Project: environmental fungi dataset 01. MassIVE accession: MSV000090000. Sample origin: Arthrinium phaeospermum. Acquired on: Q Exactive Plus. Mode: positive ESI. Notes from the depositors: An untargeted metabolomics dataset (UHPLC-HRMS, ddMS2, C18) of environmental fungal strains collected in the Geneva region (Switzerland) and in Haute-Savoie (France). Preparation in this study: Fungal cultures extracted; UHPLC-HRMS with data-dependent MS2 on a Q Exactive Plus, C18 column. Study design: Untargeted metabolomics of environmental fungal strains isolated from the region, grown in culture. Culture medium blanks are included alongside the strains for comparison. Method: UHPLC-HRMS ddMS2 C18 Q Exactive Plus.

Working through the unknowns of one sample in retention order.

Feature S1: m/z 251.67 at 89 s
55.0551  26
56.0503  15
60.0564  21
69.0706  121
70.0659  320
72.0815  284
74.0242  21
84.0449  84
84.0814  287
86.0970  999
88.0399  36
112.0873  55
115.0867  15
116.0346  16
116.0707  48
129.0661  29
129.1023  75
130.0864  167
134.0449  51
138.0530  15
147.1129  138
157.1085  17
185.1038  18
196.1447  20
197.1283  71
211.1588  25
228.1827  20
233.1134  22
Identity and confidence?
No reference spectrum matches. No formula scored well.

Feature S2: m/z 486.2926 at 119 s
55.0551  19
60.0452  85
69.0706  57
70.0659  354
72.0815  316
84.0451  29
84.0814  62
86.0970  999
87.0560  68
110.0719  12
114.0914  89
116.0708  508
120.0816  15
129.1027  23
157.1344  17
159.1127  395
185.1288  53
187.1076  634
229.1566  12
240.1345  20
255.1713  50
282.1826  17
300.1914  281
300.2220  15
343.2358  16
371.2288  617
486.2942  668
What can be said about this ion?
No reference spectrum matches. No formula scored well. Low-mass fragments fit 159.1127 C7H15N2O2+, 116.0708 C5H10NO2+, 114.0914 C6H12NO+, 86.0970 C5H12N+, 84.0814 C5H10N+. Commonly read as 86.0970 (leucine or isoleucine immonium), though other structures fit.

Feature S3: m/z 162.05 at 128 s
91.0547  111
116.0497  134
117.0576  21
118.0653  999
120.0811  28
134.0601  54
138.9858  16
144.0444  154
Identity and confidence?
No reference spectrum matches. No formula scored well. Low-mass fragments fit 91.0547 C7H7+.

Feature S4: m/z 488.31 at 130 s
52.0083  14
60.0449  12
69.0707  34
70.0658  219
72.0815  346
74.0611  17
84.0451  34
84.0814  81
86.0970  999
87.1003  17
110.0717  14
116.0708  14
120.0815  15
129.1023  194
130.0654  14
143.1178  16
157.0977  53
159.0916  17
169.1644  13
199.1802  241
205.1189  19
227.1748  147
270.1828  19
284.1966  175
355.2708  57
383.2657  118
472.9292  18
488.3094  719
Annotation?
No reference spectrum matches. No formula scored well. Low-mass fragments fit 157.0977 C7H13N2O2+, 129.1023 C6H13N2O+, 86.0970 C5H12N+, 84.0814 C5H10N+. Commonly read as 86.0970 (leucine or isoleucine immonium), though other structures fit.

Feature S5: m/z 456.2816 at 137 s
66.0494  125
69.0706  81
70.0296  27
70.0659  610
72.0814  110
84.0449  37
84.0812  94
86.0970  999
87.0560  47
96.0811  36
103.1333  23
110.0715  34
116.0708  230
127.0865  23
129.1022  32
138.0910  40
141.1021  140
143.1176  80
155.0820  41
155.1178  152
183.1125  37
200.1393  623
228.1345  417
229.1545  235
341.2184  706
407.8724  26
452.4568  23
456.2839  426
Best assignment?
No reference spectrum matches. No formula scored well. Low-mass fragments fit 155.1178 C8H15N2O+, 141.1021 C7H13N2O+, 116.0708 C5H10NO2+, 86.0970 C5H12N+, 84.0812 C5H10N+. Commonly read as 86.0970 (leucine or isoleucine immonium), though other structures fit.

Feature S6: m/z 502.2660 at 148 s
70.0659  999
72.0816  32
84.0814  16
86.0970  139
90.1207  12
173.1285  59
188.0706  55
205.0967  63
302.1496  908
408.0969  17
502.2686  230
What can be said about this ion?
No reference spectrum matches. No formula scored well. Low-mass fragments fit 173.1285 C8H17N2O2+, 86.0970 C5H12N+.

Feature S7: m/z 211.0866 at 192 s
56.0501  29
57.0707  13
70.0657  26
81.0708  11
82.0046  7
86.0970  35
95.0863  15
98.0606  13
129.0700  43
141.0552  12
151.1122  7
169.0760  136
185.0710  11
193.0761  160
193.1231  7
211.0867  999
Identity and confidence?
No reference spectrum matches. No formula scored well. Low-mass fragments fit 129.0700 C10H9+, 86.0970 C5H12N+, 70.0657 C4H8N+. Commonly read as 86.0970 (leucine or isoleucine immonium), 70.0657 (proline immonium), though other structures fit.

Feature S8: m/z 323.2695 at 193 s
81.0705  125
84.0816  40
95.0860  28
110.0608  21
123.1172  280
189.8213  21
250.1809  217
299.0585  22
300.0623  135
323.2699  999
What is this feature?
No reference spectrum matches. No formula scored well. Low-mass fragments fit 123.1172 C9H15+, 95.0860 C7H11+, 81.0705 C6H9+.

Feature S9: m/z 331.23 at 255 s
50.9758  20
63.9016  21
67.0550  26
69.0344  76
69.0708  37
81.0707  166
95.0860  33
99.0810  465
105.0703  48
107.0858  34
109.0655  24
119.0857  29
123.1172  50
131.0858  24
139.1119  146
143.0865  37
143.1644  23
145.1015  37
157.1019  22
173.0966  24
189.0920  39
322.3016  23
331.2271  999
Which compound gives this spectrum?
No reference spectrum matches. No formula scored well. Low-mass fragments fit 139.1119 C9H15O+, 131.0858 C10H11+, 123.1172 C9H15+, 119.0857 C9H11+, 107.0858 C8H11+, 105.0703 C8H9+, 99.0810 C6H11O+, 95.0860 C7H11+.

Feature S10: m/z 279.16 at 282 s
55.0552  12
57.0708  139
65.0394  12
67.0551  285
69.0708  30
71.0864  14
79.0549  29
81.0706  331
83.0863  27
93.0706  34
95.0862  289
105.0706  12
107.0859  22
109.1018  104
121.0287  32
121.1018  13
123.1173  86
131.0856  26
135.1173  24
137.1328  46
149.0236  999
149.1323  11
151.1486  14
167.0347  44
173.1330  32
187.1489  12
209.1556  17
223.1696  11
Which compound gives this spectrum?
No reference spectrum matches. No formula scored well. Low-mass fragments fit 123.1173 C9H15+, 109.1018 C8H13+, 95.0862 C7H11+.

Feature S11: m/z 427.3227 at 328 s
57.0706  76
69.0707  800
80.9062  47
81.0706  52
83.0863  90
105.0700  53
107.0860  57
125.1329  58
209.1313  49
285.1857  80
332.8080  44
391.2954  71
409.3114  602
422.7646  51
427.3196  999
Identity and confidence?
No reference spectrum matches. No formula scored well. Low-mass fragments fit 125.1329 C9H17+, 107.0860 C8H11+, 105.0700 C8H9+.

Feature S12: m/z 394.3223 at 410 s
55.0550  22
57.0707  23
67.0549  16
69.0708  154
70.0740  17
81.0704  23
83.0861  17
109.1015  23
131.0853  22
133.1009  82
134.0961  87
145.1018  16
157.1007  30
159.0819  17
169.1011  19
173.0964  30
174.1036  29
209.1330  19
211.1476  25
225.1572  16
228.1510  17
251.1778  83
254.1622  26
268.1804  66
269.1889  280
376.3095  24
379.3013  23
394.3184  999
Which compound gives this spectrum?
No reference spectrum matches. No formula scored well. Low-mass fragments fit 169.1011 C13H13+, 145.1018 C11H13+, 131.0853 C10H11+, 109.1015 C8H13+, 83.0861 C6H11+, 81.0704 C6H9+.
